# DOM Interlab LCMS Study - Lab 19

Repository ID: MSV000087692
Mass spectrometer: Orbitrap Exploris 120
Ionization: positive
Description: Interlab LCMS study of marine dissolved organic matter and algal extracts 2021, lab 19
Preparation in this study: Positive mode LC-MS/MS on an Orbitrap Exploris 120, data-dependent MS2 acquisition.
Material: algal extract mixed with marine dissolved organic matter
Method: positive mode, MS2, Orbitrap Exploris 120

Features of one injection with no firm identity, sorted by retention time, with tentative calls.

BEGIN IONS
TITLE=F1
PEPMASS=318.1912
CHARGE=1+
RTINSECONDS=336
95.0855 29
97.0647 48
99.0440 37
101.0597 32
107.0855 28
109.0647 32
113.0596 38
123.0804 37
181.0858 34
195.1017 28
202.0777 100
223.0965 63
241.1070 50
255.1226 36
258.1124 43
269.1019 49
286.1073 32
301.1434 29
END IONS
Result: Ion formula C15H28NO6+; adduct and structure open. A better scan would help confirm this.

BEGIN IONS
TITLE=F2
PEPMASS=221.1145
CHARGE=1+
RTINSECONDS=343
105.0698 12 C8H9+
111.0440 12 C6H7O2+
119.0855 15 C9H11+
133.0648 14 C9H9O+
133.1012 16 C10H13+
135.0804 9 C9H11O+
147.0804 16 C10H11O+
147.1169 12 C11H15+
161.0597 24
161.0961 34 C11H13O+
163.0753 23
175.0753 10
175.1117 21
193.0858 11
202.0777 19
203.0703 10
203.1067 16
221.1158 100 C11H18NaO3+ (precursor)
END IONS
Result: Likely formula C11H18O3 ([M+Na]+, ion C11H18NaO3+).

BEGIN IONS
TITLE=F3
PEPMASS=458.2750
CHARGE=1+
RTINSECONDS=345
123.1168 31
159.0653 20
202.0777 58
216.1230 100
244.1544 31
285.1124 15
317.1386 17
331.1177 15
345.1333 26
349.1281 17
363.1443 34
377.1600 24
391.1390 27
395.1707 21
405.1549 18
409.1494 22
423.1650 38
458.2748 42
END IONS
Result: Best ion formula, uncertain: C23H40NO8+. A better scan would help confirm this. Some main peaks are unassigned, so the spectrum may be mixed.

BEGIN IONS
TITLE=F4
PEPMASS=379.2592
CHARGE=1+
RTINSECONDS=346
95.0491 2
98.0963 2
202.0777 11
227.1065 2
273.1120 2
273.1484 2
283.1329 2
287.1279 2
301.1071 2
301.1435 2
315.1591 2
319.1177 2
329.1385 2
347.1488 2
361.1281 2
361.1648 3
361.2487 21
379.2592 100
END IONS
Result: Neutral losses: H2O to 361.2487. Candidate ion formulas, none certain: C21H35N2O4+ 0.90. The first would be C21H34N2O4 as [M+H]+. Assuming C21H35N2O4+: main product ions: 361.2487 C21H33N2O3+, 98.0963 C6H12N+, 95.0491 C6H7O+.

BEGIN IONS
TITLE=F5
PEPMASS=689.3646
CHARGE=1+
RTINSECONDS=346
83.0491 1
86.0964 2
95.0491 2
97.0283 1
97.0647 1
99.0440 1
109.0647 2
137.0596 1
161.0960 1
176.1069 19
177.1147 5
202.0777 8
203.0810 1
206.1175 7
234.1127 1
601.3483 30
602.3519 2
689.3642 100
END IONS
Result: Low-mass fragments fit 109.0647 C7H9O+, 95.0491 C6H7O+, 86.0964 C5H12N+. Candidate ion formulas, none certain: C36H53N2O11+ 0.25.

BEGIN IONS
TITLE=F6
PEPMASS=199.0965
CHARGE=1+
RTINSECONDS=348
97.0647 4 C6H9O+
125.0597 10 C7H9O2+
139.0753 62 C8H11O2+
167.0702 100 C9H11O3+
199.0965 3 C10H15O4+ (precursor)
END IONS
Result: Likely formula C10H14O4 ([M+H]+, ion C10H15O4+).

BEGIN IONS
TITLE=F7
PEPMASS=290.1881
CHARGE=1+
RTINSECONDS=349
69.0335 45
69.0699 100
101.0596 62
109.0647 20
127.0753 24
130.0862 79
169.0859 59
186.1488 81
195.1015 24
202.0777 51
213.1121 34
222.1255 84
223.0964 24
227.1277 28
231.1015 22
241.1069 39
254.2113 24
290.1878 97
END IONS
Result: Neutral losses: HCl to 254.2113, C5H8 to 222.1255. Low-mass fragments fit 130.0862 C6H12NO2+, 127.0753 C7H11O2+, 109.0647 C7H9O+, 101.0596 C5H9O2+, 69.0699 C5H9+, 69.0335 C4H5O+. Candidate ion formulas, none certain: C14H29NO3P+ 0.19.

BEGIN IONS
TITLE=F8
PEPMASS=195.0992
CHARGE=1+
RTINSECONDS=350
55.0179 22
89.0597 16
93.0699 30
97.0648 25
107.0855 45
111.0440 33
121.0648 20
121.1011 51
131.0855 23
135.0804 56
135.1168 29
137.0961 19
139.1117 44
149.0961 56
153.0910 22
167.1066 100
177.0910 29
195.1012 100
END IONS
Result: Low-mass fragments fit 153.0910 C9H13O2+, 139.1117 C9H15O+, 121.0648 C8H9O+, 97.0648 C6H9O+, 89.0597 C4H9O2+, 55.0179 C3H3O+. Possible markers: 89.0597 (polyethylene glycol unit).
